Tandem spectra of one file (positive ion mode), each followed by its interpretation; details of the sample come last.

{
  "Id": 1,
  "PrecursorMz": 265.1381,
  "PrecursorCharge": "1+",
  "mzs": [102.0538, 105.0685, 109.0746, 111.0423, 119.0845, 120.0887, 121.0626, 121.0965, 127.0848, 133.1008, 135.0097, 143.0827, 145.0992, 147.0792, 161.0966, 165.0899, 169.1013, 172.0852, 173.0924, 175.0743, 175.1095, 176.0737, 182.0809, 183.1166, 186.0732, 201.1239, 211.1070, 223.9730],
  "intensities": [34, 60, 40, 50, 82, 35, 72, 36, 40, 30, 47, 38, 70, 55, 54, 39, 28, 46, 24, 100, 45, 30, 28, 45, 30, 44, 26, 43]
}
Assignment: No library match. No confident formula. Mass differences fit 3 H2O to 211.1070. Low-mass fragments fit 102.0538 C4H8NO2+. RT = 9.1 min Collision energy 19.

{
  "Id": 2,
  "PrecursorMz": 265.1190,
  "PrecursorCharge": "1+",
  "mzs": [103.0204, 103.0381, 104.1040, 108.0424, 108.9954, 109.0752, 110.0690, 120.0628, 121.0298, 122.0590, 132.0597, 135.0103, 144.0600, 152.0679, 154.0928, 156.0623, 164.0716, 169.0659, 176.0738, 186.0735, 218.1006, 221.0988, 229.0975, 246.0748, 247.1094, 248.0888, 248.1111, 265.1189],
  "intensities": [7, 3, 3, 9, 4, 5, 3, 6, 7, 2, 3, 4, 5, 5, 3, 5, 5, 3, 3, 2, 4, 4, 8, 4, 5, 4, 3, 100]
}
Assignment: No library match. No confident formula. Mass differences fit 2 H2O to 229.0975. Low-mass fragments fit 122.0590 C7H8NO+, 109.0752 C6H9N2+, 103.0381 C4H7O3+. RT = 8.8 min Collision energy 19.

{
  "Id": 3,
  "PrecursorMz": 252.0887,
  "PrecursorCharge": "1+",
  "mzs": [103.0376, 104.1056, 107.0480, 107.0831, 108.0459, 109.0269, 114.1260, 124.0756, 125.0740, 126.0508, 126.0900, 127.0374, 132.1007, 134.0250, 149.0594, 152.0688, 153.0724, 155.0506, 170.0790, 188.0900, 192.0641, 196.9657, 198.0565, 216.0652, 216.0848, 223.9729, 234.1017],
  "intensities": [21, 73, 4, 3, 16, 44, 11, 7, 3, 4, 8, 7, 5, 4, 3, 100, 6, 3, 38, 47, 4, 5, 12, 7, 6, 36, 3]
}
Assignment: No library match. Ranked ion formulas (unconfirmed): C9H18NO5S+ 0.56. Top candidate: [M+H]+ of C9H17NO5S. Under C9H18NO5S+: main product ions: 216.0848 C9H14NO5+, 198.0565 C9H12NO2S+, 188.0900 C8H14NO4+, 170.0790 C8H12NO3+, 152.0688 C8H10NO2+, 134.0250 C4H8NO2S+, 132.1007 C6H14NO2+, 127.0374 C6H7O3+, 126.0900 C7H12NO+, 114.1260 C7H16N+, 109.0269 C6H5O2+, 108.0459 C3H10NOS+, 107.0480 C7H7O+, 104.1056 C5H14NO+, 103.0376 C4H7O3+. Mass differences fit 3 H2O to 198.0565. RT = 9.2 min Collision energy 17.7.

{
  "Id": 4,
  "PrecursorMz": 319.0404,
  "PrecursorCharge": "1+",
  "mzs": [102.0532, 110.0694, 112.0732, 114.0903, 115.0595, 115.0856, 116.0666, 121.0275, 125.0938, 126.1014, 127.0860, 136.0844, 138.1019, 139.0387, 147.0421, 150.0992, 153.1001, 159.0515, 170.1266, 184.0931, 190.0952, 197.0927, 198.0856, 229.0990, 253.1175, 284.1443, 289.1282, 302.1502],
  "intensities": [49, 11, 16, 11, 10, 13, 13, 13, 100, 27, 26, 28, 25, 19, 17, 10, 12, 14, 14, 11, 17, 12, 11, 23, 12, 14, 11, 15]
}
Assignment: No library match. No confident formula. Low-mass fragments fit 115.0856 C5H11N2O+, 114.0903 C6H12NO+. RT = 8.6 min Collision energy 23.

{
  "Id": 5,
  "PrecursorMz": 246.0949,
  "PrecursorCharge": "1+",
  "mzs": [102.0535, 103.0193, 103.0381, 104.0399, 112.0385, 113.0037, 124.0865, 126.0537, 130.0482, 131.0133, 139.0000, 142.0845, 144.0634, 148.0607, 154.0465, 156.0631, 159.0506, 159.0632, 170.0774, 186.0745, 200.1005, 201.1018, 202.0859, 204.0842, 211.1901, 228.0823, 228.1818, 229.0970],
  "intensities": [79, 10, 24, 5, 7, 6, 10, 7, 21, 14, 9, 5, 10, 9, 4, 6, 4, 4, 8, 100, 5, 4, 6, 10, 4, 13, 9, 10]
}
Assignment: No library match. Ranked ion formulas (unconfirmed): C10H16NO6+ 0.84. Top candidate: [M+H]+ of C10H15NO6. Under C10H16NO6+: main product ions: 204.0842 C8H14NO5+, 186.0745 C8H12NO4+, 159.0632 C7H11O4+, 156.0631 C7H10NO3+, 144.0634 C6H10NO3+, 142.0845 C7H12NO2+, 130.0482 C5H8NO3+, 126.0537 C6H8NO2+, 112.0385 C5H6NO2+, 103.0381 C4H7O3+, 102.0535 C4H8NO2+. Mass differences fit C2H2O to 204.0842, C2H4O2 to 186.0745. RT = 9.0 min Collision energy 17.

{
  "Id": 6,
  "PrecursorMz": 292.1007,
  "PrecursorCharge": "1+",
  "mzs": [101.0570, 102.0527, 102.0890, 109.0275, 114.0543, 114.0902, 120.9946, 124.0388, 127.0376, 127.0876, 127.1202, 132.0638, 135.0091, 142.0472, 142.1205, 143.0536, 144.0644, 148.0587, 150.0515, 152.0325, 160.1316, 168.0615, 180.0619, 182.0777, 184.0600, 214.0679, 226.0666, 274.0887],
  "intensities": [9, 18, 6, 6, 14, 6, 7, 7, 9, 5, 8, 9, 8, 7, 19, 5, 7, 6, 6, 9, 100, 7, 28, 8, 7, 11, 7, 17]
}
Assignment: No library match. No confident formula. Mass differences fit H2O to 274.0887. Low-mass fragments fit 148.0587 C5H10NO4+, 144.0644 C6H10NO3+, 132.0638 C5H10NO3+, 127.0376 C6H7O3+, 114.0902 C6H12NO+, 114.0543 C5H8NO2+, 109.0275 C6H5O2+. RT = 9.0 min Collision energy 20.9.

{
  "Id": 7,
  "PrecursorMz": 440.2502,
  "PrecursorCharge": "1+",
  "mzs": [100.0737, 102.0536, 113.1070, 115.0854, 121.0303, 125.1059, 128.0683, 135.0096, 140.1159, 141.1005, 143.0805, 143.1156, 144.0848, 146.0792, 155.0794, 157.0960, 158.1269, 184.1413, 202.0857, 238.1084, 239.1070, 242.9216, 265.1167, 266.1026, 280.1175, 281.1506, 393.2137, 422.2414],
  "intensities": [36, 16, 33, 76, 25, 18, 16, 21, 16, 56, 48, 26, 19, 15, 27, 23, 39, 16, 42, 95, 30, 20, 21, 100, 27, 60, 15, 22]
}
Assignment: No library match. No confident formula. Low-mass fragments fit 158.1269 C7H16N3O+, 157.0960 C7H13N2O2+, 143.0805 C6H11N2O2+, 141.1005 C7H13N2O+, 125.1059 C7H13N2+, 115.0854 C5H11N2O+, 102.0536 C4H8NO2+. RT = 9.0 min Collision energy 33.

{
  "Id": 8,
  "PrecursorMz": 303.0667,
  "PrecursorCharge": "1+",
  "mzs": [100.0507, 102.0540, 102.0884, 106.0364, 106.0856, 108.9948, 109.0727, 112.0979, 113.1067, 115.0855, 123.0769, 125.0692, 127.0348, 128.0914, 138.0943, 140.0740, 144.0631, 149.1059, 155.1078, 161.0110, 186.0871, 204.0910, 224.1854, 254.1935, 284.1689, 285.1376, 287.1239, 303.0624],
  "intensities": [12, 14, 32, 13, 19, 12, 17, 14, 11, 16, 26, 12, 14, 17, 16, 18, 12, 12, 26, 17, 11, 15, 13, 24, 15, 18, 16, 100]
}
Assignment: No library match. No confident formula. Mass differences fit C6H8O6 to 127.0348. Low-mass fragments fit 102.0540 C4H8NO2+. RT = 8.6 min Collision energy 22.

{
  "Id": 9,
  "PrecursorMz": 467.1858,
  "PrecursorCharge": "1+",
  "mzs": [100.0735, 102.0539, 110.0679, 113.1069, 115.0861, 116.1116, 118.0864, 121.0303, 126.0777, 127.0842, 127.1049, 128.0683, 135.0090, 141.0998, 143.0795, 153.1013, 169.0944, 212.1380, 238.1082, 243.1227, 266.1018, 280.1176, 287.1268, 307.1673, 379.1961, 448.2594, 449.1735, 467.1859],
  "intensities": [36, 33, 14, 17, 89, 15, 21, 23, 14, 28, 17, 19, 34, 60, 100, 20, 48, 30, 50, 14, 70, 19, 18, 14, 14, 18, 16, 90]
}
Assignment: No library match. No confident formula. Mass differences fit H2O to 449.1735. Low-mass fragments fit 102.0539 C4H8NO2+. RT = 9.1 min Collision energy 35.

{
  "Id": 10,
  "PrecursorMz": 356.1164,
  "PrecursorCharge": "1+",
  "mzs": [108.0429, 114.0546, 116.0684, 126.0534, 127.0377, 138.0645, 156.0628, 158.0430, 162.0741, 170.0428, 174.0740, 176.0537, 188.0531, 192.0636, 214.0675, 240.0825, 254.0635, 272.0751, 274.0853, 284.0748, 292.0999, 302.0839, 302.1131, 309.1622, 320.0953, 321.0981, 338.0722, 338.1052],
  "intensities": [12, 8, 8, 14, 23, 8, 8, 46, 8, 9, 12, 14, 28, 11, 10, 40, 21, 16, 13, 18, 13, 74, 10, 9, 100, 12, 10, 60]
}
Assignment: Tentative composition C12H22NO11+. RT = 8.8 min Collision energy 26.
Chance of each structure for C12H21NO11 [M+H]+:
0.04 NC(C=O)C(OC(=O)C(O)C(O)C(O)C(O)C=O)C(O)C(O)CO
0.04 heparosan L-iduronic acid, NC1C(O)OC(CO)C(OC2OC(C(=O)O)C(O)C(O)C2O)C1O
0.04 NC1C(C(=O)C(O)C(O)C(O)C(O)C(=O)O)OC(CO)C(O)C1O
0.03 NC(C=O)C(OC(=O)C(=O)C(O)C(O)C(O)CO)C(O)C(O)CO
0.85 something else
Annotated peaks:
338.1052 C12H20NO10+ loss of H2O
320.0953 C12H18NO9+ loss of 2 H2O
302.0839 C12H16NO8+ loss of 3 H2O
292.0999 C11H18NO8+ loss of CH2O2 + H2O
254.0635 C11H12NO6+
192.0636 C10H10NO3+
188.0531 C7H10NO5+
176.0537 C6H10NO5+
174.0740 C7H12NO4+
170.0428 C7H8NO4+
162.0741 C6H12NO4+
158.0430 C6H8NO4+
127.0377 C6H7O3+
126.0534 C6H8NO2+
114.0546 C5H8NO2+
108.0429 C6H6NO+

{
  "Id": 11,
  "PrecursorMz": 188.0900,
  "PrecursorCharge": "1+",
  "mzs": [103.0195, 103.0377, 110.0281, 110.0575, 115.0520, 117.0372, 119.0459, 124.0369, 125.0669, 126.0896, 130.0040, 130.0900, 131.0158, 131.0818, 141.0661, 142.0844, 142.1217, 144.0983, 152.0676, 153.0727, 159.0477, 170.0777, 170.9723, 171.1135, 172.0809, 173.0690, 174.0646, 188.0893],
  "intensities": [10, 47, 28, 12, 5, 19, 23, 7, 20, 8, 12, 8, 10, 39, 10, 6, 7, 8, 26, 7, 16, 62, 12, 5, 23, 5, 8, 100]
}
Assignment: Tentative composition C8H14NO4+. Another ion of the same compound would help confirm this. RT = 9.3 min Collision energy 13.

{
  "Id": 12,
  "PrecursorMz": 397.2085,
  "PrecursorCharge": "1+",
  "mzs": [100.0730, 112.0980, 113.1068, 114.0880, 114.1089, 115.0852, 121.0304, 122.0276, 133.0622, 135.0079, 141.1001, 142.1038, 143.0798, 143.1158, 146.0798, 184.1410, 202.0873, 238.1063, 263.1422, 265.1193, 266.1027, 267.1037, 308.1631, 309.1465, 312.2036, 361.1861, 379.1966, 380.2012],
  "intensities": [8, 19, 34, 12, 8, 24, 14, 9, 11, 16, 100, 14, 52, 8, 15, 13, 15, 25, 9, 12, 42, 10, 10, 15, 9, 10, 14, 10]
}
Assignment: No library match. No confident formula. Mass differences fit H2O to 379.1966, 2 H2O to 361.1861. Low-mass fragments fit 146.0798 C6H12NO3+, 143.0798 C6H11N2O2+, 115.0852 C5H11N2O+. RT = 8.8 min Collision energy 29.

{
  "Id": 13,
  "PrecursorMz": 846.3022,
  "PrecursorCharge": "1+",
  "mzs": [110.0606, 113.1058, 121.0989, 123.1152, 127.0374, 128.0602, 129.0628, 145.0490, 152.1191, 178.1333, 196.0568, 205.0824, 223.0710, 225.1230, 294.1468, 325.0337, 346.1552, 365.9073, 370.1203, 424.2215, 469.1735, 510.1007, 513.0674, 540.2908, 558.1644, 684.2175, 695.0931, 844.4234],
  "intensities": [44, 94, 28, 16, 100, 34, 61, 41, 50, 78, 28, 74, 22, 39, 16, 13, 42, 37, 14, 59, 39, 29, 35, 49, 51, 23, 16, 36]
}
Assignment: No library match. No confident formula. Low-mass fragments fit 145.0490 C7H5N4+, 127.0374 C6H7O3+, 123.1152 C9H15+, 113.1058 C6H13N2+. RT = 8.7 min Collision energy 65.

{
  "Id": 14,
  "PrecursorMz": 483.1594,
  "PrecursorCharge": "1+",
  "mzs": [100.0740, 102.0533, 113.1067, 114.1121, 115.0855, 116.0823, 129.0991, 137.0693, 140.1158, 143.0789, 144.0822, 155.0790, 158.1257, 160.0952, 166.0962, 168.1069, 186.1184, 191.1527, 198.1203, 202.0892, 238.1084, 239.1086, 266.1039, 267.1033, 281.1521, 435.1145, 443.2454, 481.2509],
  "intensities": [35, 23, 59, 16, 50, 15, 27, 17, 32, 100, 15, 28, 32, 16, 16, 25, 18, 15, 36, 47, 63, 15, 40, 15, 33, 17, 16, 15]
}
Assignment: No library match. No confident formula. Low-mass fragments fit 166.0962 C8H12N3O+, 160.0952 C7H14NO3+, 137.0693 C7H9N2O+, 115.0855 C5H11N2O+. RT = 9.3 min Collision energy 36.

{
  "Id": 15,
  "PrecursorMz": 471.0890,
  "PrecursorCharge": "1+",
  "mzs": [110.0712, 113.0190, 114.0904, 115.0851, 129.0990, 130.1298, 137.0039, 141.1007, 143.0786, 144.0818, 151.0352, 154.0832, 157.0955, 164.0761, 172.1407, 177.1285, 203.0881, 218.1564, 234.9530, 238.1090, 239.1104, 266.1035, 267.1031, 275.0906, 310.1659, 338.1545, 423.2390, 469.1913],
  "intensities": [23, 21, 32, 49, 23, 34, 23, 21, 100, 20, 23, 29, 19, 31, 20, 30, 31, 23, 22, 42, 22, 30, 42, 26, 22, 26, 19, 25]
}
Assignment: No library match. No confident formula. Low-mass fragments fit 157.0955 C7H13N2O2+, 141.1007 C7H13N2O+, 115.0851 C5H11N2O+, 114.0904 C6H12NO+. RT = 9.1 min Collision energy 35.

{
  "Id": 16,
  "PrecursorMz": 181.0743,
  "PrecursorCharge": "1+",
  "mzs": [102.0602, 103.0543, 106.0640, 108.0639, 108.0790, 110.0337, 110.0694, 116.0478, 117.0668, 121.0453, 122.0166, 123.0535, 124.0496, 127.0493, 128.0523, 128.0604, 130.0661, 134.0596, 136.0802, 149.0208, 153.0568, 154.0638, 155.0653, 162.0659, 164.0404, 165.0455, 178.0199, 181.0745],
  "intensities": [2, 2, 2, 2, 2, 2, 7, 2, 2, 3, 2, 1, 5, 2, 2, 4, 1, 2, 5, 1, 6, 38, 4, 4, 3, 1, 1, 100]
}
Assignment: Tentative composition C12H9N2+. This spectrum alone may not be enough to confirm it. RT = 8.6 min Collision energy 12.
Chance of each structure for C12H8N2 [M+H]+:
0.19 1,10-Phenanthroline, c1cnc2c(c1)ccc1cccnc12
0.81 something else
Annotated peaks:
181.0745 precursor
154.0638 C11H8N+ loss of HCN
128.0604 C10H8+•
116.0478 C8H6N+ loss of C4H3N

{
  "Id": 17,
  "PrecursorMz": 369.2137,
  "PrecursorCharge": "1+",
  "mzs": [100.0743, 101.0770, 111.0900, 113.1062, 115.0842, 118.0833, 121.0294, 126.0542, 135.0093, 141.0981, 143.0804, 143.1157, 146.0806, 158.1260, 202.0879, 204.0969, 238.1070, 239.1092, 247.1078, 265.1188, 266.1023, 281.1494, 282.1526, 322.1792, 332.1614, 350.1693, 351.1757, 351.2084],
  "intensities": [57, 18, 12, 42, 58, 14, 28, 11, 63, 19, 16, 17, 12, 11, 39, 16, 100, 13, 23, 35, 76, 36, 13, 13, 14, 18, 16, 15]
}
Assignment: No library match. No confident formula. Low-mass fragments fit 143.0804 C6H11N2O2+, 113.1062 C6H13N2+, 100.0743 C5H10NO+. RT = 9.2 min Collision energy 27.

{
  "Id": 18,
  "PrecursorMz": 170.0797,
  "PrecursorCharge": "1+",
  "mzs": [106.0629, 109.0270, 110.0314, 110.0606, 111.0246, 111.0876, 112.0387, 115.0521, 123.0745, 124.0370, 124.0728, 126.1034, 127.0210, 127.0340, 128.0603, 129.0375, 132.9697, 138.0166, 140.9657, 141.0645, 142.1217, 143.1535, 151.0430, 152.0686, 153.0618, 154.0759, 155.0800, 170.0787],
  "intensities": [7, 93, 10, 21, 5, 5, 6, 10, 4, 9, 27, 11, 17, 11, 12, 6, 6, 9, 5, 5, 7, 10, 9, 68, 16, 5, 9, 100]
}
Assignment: Tentative composition C8H12NO3+. RT = 9.3 min Collision energy 11.
Annotated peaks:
170.0787 precursor
152.0686 C8H10NO2+ loss of H2O
112.0387 C5H6NO2+ loss of C3H6O
109.0270 C6H5O2+ loss of C2H7NO

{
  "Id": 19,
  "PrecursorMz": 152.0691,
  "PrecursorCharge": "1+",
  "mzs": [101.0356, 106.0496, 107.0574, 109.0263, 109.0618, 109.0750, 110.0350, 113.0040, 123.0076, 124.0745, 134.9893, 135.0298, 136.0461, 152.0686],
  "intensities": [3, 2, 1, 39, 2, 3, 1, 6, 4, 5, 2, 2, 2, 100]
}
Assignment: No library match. No confident formula. Mass differences fit CO to 124.0745. Low-mass fragments fit 124.0745 C7H10NO+. RT = 9.2 min Collision energy 9.7.

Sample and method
Species: Homo sapiens
MS platform: Agilent 6550 QTOF
Sample metadata: clinical group: unexplained infertility; material: follicular fluid; method: HILIC positive mode; sample source: Follicular fluid; fertility status: UI
Data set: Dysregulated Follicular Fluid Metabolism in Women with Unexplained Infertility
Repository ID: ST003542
